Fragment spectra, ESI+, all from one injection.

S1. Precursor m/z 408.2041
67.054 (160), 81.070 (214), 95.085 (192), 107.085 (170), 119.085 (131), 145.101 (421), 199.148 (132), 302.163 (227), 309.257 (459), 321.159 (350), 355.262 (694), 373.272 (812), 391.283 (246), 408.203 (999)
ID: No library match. No confident formula. Fragments with one fitting formula: 145.101 C11H13+, 119.085 C9H11+, 107.085 C8H11+, 95.085 C7H11+, 81.070 C6H9+, 67.054 C5H7+. Observed at 405 s.

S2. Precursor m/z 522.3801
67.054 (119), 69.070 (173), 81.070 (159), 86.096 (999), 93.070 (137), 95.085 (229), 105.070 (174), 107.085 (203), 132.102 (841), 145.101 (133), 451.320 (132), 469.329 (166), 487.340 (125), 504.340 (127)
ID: Ion formula probably C30H52NO6+. A better scan would help confirm this. Observed at 398 s.
Assigned peaks: m/z 67.054 C5H7+; m/z 69.070 C5H9+; m/z 81.070 C6H9+; m/z 93.070 C7H9+; m/z 95.085 C7H11+; m/z 105.070 C8H9+; m/z 107.085 C8H11+; m/z 145.101 C11H13+; m/z 451.320 C30H43O3+ loss of H9NO3; m/z 469.329 C30H45O4+ loss of 2 H2O + NH3; m/z 487.340 C30H47O5+ loss of H2O + NH3

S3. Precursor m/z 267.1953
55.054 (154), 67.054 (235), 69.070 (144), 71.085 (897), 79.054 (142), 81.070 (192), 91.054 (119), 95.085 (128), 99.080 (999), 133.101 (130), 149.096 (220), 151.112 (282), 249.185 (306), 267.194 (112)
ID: Tentatively the lipid FA 16:3;O (C16H26O3, [M+H]+). Observed at 413 s.
Assigned peaks: m/z 55.054 C4H7+; m/z 67.054 C5H7+; m/z 69.070 C5H9+; m/z 71.085 C5H11+; m/z 79.054 C6H7+; m/z 81.070 C6H9+; m/z 91.054 C7H7+; m/z 95.085 C7H11+; m/z 99.080 C6H11O+; m/z 133.101 C10H13+; m/z 149.096 C10H13O+; m/z 151.112 C10H15O+; m/z 249.185 C16H25O2+ loss of H2O; m/z 267.194 C16H27O3+ precursor

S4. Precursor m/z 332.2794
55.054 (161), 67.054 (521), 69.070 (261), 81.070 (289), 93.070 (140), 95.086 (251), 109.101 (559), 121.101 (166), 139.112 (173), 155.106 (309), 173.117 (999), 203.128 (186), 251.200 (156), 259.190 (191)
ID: Ion C18H38NO4+, likely [M+NH4]+ of C18H34O4; structure open. Likely class: Fatty Acyls. Observed at 378 s.
Assigned peaks: m/z 55.054 C4H7+; m/z 67.054 C5H7+; m/z 69.070 C5H9+; m/z 81.070 C6H9+; m/z 93.070 C7H9+; m/z 95.086 C7H11+; m/z 109.101 C8H13+; m/z 121.101 C9H13+; m/z 139.112 C9H15O+; m/z 155.106 C9H15O2+; m/z 173.117 C9H17O3+; m/z 203.128 C10H19O4+; m/z 251.200 C16H27O2+ loss of C2H11NO2; m/z 259.190 C14H27O4+ loss of C4H11N

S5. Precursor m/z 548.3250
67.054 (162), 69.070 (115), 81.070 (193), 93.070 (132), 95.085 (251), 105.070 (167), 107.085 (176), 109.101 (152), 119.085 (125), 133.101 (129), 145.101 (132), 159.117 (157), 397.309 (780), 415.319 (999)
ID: Ion C27H50NO8S+, likely [M+NH4]+ of C27H46O8S; structure open. Likely class: Steroids and steroid derivatives. Observed at 393 s.
Assigned peaks: m/z 67.054 C5H7+; m/z 69.070 C5H9+; m/z 81.070 C6H9+; m/z 93.070 C7H9+; m/z 95.085 C7H11+; m/z 105.070 C8H9+; m/z 107.085 C8H11+; m/z 109.101 C8H13+; m/z 119.085 C9H11+; m/z 133.101 C10H13+; m/z 145.101 C11H13+; m/z 159.117 C12H15+

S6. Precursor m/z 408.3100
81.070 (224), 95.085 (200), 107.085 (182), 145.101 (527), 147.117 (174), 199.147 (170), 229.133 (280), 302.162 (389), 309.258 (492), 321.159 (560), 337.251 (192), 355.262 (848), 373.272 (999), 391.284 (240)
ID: Likely 12-Ketolithocholic acid, CC(CCC(=O)O)C1CCC2C3CCC4CC(O)CCC4(C)C3CC(=O)C12C (C24H38O4, [M+NH4]+). Observed at 407 s.
Structure candidates for C24H38O4 [M+NH4]+, most likely first: 72% 12-Ketolithocholic acid, CC(CCC(=O)O)C1CCC2C3CCC4CC(O)CCC4(C)C3CC(=O)C12C; 6% 3a,7k-chenodeoxy-cholic-acid, CC(CCC(=O)O)C1CCC2C3C(=O)CC4CC(O)CCC4(C)C3CCC12C; 4% 7beta-Hydroxy-12-oxo-5beta-cholan-24-oic Acid, CC(CCC(=O)O)C1CCC2C3C(O)CC4CCCCC4(C)C3CC(=O)C12C; 18% not listed
Assigned peaks: m/z 81.070 C6H9+; m/z 95.085 C7H11+; m/z 107.085 C8H11+; m/z 145.101 C11H13+; m/z 147.117 C11H15+; m/z 199.147 C15H19+; m/z 309.258 C23H33+ loss of CH9NO4; m/z 337.251 C24H33O+ loss of H9NO3; m/z 355.262 C24H35O2+ loss of 2 H2O + NH3; m/z 373.272 C24H37O3+ loss of H2O + NH3; m/z 391.284 C24H39O4+ loss of NH3

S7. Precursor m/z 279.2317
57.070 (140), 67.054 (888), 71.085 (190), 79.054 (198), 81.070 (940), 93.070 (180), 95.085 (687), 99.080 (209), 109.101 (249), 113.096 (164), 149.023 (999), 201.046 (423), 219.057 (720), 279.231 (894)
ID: Ion formula C18H31O2+; adduct and structure open. Observed at 396 s.
Assigned peaks: m/z 57.070 C4H9+; m/z 67.054 C5H7+; m/z 71.085 C5H11+; m/z 79.054 C6H7+; m/z 81.070 C6H9+; m/z 93.070 C7H9+; m/z 95.085 C7H11+; m/z 99.080 C6H11O+; m/z 109.101 C8H13+; m/z 113.096 C7H13O+; m/z 279.231 C18H31O2+ precursor

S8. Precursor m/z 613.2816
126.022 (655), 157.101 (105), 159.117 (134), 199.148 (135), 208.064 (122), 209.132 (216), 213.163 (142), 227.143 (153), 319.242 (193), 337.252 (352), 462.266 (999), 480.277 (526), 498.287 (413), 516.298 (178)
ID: Ion formula C26H49N2O10S2+; adduct and structure open. Observed at 389 s.
Assigned peaks: m/z 126.022 C2H8NO3S+; m/z 157.101 C12H13+; m/z 159.117 C12H15+; m/z 199.148 C15H19+; m/z 208.064 C7H14NO4S+; m/z 213.163 C16H21+; m/z 227.143 C16H19O+; m/z 516.298 C26H46NO7S+ loss of H3NO3S

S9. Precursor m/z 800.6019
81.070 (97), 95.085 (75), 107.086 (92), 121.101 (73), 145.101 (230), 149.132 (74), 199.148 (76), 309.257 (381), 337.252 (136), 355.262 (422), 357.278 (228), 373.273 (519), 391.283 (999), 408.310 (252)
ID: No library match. No confident formula. Fragments with one fitting formula: 149.132 C11H17+, 145.101 C11H13+, 121.101 C9H13+, 107.086 C8H11+, 95.085 C7H11+, 81.070 C6H9+. Observed at 412 s.

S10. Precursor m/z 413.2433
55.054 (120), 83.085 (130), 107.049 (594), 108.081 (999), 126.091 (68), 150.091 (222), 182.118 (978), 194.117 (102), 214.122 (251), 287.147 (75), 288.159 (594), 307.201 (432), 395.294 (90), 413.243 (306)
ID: Ion C24H33N2O4+, likely [M+H]+ of C24H32N2O4; structure open. Observed at 379 s.
Assigned peaks: m/z 55.054 C4H7+; m/z 83.085 C6H11+; m/z 107.049 C7H7O+; m/z 108.081 C7H10N+; m/z 126.091 C7H12NO+; m/z 150.091 C9H12NO+; m/z 182.118 C10H16NO2+; m/z 194.117 C11H16NO2+; m/z 214.122 C14H16NO+; m/z 288.159 C17H22NO3+; m/z 307.201 C17H27N2O3+; m/z 413.243 C24H33N2O4+ precursor

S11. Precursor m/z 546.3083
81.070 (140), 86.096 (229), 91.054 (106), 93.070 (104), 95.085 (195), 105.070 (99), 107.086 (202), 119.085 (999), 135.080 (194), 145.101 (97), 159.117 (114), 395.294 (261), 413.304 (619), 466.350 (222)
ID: Ion formula C27H48NO8S+; adduct and structure open. A better scan would help confirm this. Observed at 396 s.
Assigned peaks: m/z 81.070 C6H9+; m/z 91.054 C7H7+; m/z 93.070 C7H9+; m/z 95.085 C7H11+; m/z 105.070 C8H9+; m/z 107.086 C8H11+; m/z 119.085 C9H11+; m/z 135.080 C9H11O+; m/z 145.101 C11H13+; m/z 159.117 C12H15+

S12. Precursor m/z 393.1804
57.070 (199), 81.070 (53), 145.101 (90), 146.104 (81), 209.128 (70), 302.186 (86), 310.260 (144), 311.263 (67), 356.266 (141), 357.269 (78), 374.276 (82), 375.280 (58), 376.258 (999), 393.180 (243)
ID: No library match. No confident formula. Fragments with one fitting formula: 145.101 C11H13+, 81.070 C6H9+, 57.070 C4H9+. Observed at 388 s.

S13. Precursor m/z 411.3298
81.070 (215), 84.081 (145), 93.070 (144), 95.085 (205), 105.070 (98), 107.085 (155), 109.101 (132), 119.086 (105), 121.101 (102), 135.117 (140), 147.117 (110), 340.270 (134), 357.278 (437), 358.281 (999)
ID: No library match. No confident formula. Fragments with one fitting formula: 147.117 C11H15+, 135.117 C10H15+, 121.101 C9H13+, 119.086 C9H11+, 109.101 C8H13+, 107.085 C8H11+, 105.070 C8H9+, 95.085 C7H11+, 93.070 C7H9+, 84.081 C5H10N+, 81.070 C6H9+. Observed at 411 s.

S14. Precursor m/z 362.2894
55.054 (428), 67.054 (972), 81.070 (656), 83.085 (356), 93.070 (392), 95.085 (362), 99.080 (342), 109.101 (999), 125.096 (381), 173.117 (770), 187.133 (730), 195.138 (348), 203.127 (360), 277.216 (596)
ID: Ion C19H40NO5+, likely [M+NH4]+ of C19H36O5; structure open. Observed at 397 s.
Assigned peaks: m/z 55.054 C4H7+; m/z 67.054 C5H7+; m/z 81.070 C6H9+; m/z 83.085 C6H11+; m/z 93.070 C7H9+; m/z 95.085 C7H11+; m/z 99.080 C6H11O+; m/z 109.101 C8H13+; m/z 125.096 C8H13O+; m/z 173.117 C9H17O3+; m/z 187.133 C10H19O3+; m/z 195.138 C12H19O2+; m/z 203.127 C10H19O4+; m/z 277.216 C18H29O2+ loss of CH11NO3

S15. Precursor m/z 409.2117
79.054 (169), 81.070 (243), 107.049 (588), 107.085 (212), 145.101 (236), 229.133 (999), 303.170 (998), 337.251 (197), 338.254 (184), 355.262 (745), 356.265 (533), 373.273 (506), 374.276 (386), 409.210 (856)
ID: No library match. No confident formula. Fragments with one fitting formula: 145.101 C11H13+, 107.085 C8H11+, 107.049 C7H7O+, 81.070 C6H9+, 79.054 C6H7+. Observed at 408 s.

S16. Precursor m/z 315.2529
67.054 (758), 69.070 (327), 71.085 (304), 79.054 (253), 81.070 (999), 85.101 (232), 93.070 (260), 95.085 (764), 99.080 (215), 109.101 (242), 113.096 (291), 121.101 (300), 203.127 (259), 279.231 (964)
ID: Ion C18H35O4+, likely [M+H]+ of C18H34O4; structure open. Observed at 396 s.
Assigned peaks: m/z 67.054 C5H7+; m/z 69.070 C5H9+; m/z 71.085 C5H11+; m/z 79.054 C6H7+; m/z 81.070 C6H9+; m/z 85.101 C6H13+; m/z 93.070 C7H9+; m/z 95.085 C7H11+; m/z 99.080 C6H11O+; m/z 109.101 C8H13+; m/z 113.096 C7H13O+; m/z 121.101 C9H13+; m/z 203.127 C10H19O4+; m/z 279.231 C18H31O2+ loss of 2 H2O

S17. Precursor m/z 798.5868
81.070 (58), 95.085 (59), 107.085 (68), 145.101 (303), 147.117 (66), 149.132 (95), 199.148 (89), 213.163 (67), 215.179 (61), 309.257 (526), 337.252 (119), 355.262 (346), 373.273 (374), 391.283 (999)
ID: [2M+NH4]+ of C24H38O4; probably 12-Ketolithocholic acid, CC(CCC(=O)O)C1CCC2C3CCC4CC(O)CCC4(C)C3CC(=O)C12C or a near isomer. Another ion of the same compound would help confirm this. Observed at 388 s.
Assigned peaks: m/z 81.070 C6H9+; m/z 95.085 C7H11+; m/z 107.085 C8H11+; m/z 145.101 C11H13+; m/z 147.117 C11H15+; m/z 149.132 C11H17+; m/z 199.148 C15H19+; m/z 213.163 C16H21+; m/z 215.179 C16H23+; m/z 309.257 C23H33+; m/z 337.252 C24H33O+; m/z 355.262 C24H35O2+; m/z 373.273 C24H37O3+; m/z 391.283 C24H39O4+

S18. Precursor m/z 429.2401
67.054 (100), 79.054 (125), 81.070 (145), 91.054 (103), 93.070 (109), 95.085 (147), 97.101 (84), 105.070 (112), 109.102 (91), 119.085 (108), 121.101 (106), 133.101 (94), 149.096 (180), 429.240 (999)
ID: Ion formula probably C21H37N2O5S+. Another ion of the same compound would help confirm this. Observed at 410 s.
Assigned peaks: m/z 67.054 C5H7+; m/z 79.054 C6H7+; m/z 81.070 C6H9+; m/z 91.054 C7H7+; m/z 93.070 C7H9+; m/z 95.085 C7H11+; m/z 97.101 C7H13+; m/z 105.070 C8H9+; m/z 109.102 C8H13+; m/z 119.085 C9H11+; m/z 121.101 C9H13+; m/z 133.101 C10H13+; m/z 149.096 C10H13O+; m/z 429.240 C21H37N2O5S+ precursor

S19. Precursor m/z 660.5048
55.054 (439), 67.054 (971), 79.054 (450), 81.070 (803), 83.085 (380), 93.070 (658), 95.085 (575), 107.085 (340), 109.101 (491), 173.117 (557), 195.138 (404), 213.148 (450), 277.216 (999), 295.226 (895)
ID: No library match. Candidate ion formulas, none certain: C36H70NO9+, score 0.79. If C36H70NO9+: fragments: 295.226 C18H31O3+, 277.216 C18H29O2+, 213.148 C12H21O3+, 195.138 C12H19O2+, 173.117 C9H17O3+, 109.101 C8H13+, 107.085 C8H11+, 95.085 C7H11+, 93.070 C7H9+, 83.085 C6H11+, 81.070 C6H9+, 79.054 C6H7+, 67.054 C5H7+, 55.054 C4H7+. Observed at 413 s.

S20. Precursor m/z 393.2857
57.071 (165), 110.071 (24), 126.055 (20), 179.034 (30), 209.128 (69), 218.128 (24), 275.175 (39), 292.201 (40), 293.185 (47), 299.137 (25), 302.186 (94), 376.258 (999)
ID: Tentatively CC(C)(C)C(=O)Nc1cc(NC(=O)C(C)(C)C)cc(NC(=O)C(C)(C)C)c1 (C21H33N3O3, [M+NH4]+). Likely class: Benzene and substituted derivatives. Observed at 386 s.
Structure candidates for C21H33N3O3 [M+NH4]+, most likely first: 60% CC(C)(C)C(=O)Nc1cc(NC(=O)C(C)(C)C)cc(NC(=O)C(C)(C)C)c1; 40% not listed
Assigned peaks: m/z 209.128 C11H17N2O2+; m/z 292.201 C16H26N3O2+; m/z 293.185 C16H25N2O3+; m/z 376.258 C21H34N3O3+ loss of NH3

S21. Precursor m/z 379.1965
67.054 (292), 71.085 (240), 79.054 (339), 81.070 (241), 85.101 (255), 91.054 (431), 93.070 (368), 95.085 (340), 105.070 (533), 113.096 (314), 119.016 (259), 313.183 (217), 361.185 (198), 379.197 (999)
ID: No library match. Candidate ion formulas, none certain: C17H31O9+, score 0.89. The first would be C17H30O9 as [M+H]+. If C17H31O9+: fragments: 361.185 C17H29O8+, 113.096 C7H13O+, 105.070 C8H9+, 95.085 C7H11+, 93.070 C7H9+, 91.054 C7H7+, 85.101 C6H13+, 81.070 C6H9+, 79.054 C6H7+, 71.085 C5H11+, 67.054 C5H7+. Mass differences fit H2O to 361.185. Observed at 381 s.

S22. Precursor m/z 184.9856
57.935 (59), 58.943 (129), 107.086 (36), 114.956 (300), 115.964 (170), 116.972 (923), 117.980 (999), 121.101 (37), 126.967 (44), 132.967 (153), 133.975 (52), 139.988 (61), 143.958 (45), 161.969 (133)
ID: Likely inorganic or metal-containing ion. Observed at 404 s.

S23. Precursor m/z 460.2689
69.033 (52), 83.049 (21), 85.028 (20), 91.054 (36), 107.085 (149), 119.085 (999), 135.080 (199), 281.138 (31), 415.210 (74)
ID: Ion formula probably C26H38NO6+. A better scan would help confirm this. Observed at 395 s.
Assigned peaks: m/z 69.033 C4H5O+; m/z 107.085 C8H11+; m/z 119.085 C9H11+; m/z 135.080 C9H11O+; m/z 415.210 C24H31O6+ loss of C2H7N

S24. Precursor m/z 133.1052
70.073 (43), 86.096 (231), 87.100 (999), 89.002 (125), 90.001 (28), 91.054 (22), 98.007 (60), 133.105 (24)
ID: Ion formula C6H14NO2+; adduct and structure open. What was isolated is the M+1 isotope of that ion. Observed at 415 s.

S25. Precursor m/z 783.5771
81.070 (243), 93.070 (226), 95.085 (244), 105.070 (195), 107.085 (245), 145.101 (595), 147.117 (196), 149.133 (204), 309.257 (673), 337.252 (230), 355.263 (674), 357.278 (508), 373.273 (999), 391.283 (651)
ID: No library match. No confident formula. Fragments with one fitting formula: 149.133 C11H17+, 147.117 C11H15+, 145.101 C11H13+, 107.085 C8H11+, 105.070 C8H9+, 95.085 C7H11+, 93.070 C7H9+, 81.070 C6H9+. Observed at 411 s.

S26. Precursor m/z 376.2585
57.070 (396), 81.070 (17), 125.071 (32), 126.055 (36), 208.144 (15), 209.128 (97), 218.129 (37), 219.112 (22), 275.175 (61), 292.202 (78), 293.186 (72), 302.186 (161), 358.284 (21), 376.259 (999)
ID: Likely CC(C)(C)C(=O)Nc1cc(NC(=O)C(C)(C)C)cc(NC(=O)C(C)(C)C)c1 (C21H33N3O3, [M+H]+). Observed at 383 s.
Structure candidates for C21H33N3O3 [M+H]+, most likely first: 74% CC(C)(C)C(=O)Nc1cc(NC(=O)C(C)(C)C)cc(NC(=O)C(C)(C)C)c1; 26% not listed
Assigned peaks: m/z 57.070 C4H9+; m/z 81.070 C6H9+; m/z 125.071 C6H9N2O+; m/z 126.055 C6H8NO2+; m/z 209.128 C11H17N2O2+; m/z 218.129 C12H16N3O+; m/z 219.112 C12H15N2O2+; m/z 275.175 C16H23N2O2+; m/z 292.202 C16H26N3O2+ loss of C5H8O; m/z 293.186 C16H25N2O3+ loss of C5H9N; m/z 302.186 C17H24N3O2+ loss of C4H10O; m/z 376.259 C21H34N3O3+ precursor

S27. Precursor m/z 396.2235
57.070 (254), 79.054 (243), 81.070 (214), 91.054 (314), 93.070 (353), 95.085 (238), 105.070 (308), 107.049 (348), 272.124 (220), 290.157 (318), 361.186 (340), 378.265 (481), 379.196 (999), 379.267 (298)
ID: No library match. No confident formula. Mass differences fit NH3 to 379.196, H2O + NH3 to 361.186. Fragments with one fitting formula: 107.049 C7H7O+, 105.070 C8H9+, 95.085 C7H11+, 93.070 C7H9+, 91.054 C7H7+, 81.070 C6H9+, 79.054 C6H7+, 57.070 C4H9+. Commonly read as 91.054 (benzyl or tropylium), though other structures fit. Observed at 382 s.

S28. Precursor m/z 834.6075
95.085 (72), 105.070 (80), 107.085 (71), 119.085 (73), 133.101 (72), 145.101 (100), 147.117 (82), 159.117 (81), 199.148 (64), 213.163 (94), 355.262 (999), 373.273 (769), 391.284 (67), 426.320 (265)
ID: Tentatively cholic acid, CC(CCC(=O)O)C1CCC2C3C(O)CC4CC(O)CCC4(C)C3CC(O)C12C (C24H40O5, [2M+NH4]+). Another ion of the same compound would help confirm this. Observed at 387 s.
Assigned peaks: m/z 95.085 C7H11+; m/z 105.070 C8H9+; m/z 107.085 C8H11+; m/z 119.085 C9H11+; m/z 133.101 C10H13+; m/z 145.101 C11H13+; m/z 147.117 C11H15+; m/z 159.117 C12H15+; m/z 199.148 C15H19+; m/z 213.163 C16H21+; m/z 355.262 C24H35O2+; m/z 373.273 C24H37O3+; m/z 391.284 C24H39O4+; m/z 426.320 C24H44NO5+

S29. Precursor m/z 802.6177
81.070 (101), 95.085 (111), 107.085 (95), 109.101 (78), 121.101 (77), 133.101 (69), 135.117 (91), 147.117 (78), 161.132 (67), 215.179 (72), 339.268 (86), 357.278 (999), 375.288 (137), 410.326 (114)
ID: Ion formula probably C48H84NO8+. Another ion of the same compound would help confirm this. Observed at 411 s.
Assigned peaks: m/z 81.070 C6H9+; m/z 95.085 C7H11+; m/z 107.085 C8H11+; m/z 109.101 C8H13+; m/z 121.101 C9H13+; m/z 133.101 C10H13+; m/z 135.117 C10H15+; m/z 147.117 C11H15+; m/z 161.132 C12H17+; m/z 215.179 C16H23+; m/z 339.268 C24H35O+; m/z 357.278 C24H37O2+; m/z 375.288 C24H39O3+; m/z 410.326 C24H44NO4+

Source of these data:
Source: Mus musculus
MS platform: Q Exactive
Study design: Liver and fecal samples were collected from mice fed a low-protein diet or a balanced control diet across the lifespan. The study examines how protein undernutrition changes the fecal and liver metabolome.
Title: Undernourished Mouse Metabolomics Protein Restriction
